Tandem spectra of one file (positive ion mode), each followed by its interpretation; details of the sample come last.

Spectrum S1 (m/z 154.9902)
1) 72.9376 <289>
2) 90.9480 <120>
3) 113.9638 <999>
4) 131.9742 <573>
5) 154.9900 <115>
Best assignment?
Reads as inorganic or metal-containing ion. Estimated probability 0.80. Eluted at 11.0 min.

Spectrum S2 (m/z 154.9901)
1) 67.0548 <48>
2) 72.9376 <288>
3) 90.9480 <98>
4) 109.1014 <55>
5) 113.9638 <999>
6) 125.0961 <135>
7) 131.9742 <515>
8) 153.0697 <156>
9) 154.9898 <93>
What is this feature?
Reads as inorganic or metal-containing ion. Estimated probability 0.80. Eluted at 11.2 min.

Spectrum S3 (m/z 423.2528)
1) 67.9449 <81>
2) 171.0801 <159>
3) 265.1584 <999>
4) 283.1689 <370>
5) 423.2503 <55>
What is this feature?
Likely formula C27H34O4 ([M+H]+, ion C27H35O4+). Likely class: Steroids and steroid derivatives. Estimated probability 0.86. Eluted at 11.4 min.
Candidates for C27H38O6 [M+H-2H2O]+, with the chance of each: prednisolone tebutate, CC(C)(C)CC(=O)OCC(=O)C1(O)CCC2C3CCC4=CC(=O)C=CC4(C)C3C(O)CC21C (0.14) | other (0.86)
Peaks: 171.0801 C12H11O+ | 265.1584 C19H21O+ | 283.1689 C19H23O2+ | 423.2503 C27H35O4+ precursor

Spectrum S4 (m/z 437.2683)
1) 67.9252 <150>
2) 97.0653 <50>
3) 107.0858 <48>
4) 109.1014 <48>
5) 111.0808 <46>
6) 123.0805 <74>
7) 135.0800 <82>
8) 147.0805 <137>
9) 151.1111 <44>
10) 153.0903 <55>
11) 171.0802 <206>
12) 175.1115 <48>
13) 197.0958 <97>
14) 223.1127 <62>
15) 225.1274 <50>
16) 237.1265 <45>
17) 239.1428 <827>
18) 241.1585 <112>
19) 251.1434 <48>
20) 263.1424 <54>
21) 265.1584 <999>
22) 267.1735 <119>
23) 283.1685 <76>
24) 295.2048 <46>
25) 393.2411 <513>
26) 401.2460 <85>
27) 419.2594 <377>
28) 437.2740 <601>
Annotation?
Fragments with one fitting formula: 135.0800 C9H11O+, 123.0805 C8H11O+. No formula scored well. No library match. Eluted at 11.4 min.

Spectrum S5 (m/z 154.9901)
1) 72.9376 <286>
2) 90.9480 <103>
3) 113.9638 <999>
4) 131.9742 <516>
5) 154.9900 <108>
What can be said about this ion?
Reads as inorganic or metal-containing ion. Estimated probability 0.80. Eluted at 11.6 min.

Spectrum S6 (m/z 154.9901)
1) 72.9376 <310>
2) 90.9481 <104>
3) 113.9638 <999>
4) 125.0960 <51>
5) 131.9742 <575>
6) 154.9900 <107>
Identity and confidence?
Reads as inorganic or metal-containing ion. Estimated probability 0.80. Eluted at 11.8 min.

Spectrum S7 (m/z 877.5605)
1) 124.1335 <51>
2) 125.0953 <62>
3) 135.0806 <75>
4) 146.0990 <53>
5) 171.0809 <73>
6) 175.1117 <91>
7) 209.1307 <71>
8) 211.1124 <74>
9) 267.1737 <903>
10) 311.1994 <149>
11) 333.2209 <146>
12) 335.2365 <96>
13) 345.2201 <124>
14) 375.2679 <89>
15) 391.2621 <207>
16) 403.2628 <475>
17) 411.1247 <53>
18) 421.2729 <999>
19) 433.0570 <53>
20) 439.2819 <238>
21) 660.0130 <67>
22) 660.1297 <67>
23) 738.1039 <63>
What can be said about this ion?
Best ion formula, uncertain: C56H77O8+. Estimated probability 0.51. Eluted at 11.8 min.
Peaks: 125.0953 C8H13O+ | 135.0806 C9H11O+ | 171.0809 C12H11O+ | 175.1117 C12H15O+ | 211.1124 C15H15O+ | 267.1737 C19H23O+ | 333.2209 C24H29O+ | 335.2365 C24H31O+ | 375.2679 C27H35O+ | 391.2621 C27H35O2+ | 403.2628 C28H35O2+ | 421.2729 C28H37O3+

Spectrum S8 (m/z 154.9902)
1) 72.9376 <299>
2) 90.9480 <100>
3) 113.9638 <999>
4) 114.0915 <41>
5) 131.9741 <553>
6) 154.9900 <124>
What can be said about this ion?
Reads as inorganic or metal-containing ion. Estimated probability 0.80. Eluted at 12.1 min.

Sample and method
Species: Solanum capsicoides
MS platform: Q Exactive Plus
Study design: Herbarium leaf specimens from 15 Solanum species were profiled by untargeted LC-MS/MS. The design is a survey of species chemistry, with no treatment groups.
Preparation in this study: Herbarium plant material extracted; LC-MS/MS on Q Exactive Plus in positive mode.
Material: herbarium plant specimen
Method: positive mode, Q Exactive Plus
Dataset: RFA Herbarium Solanum samples 2018
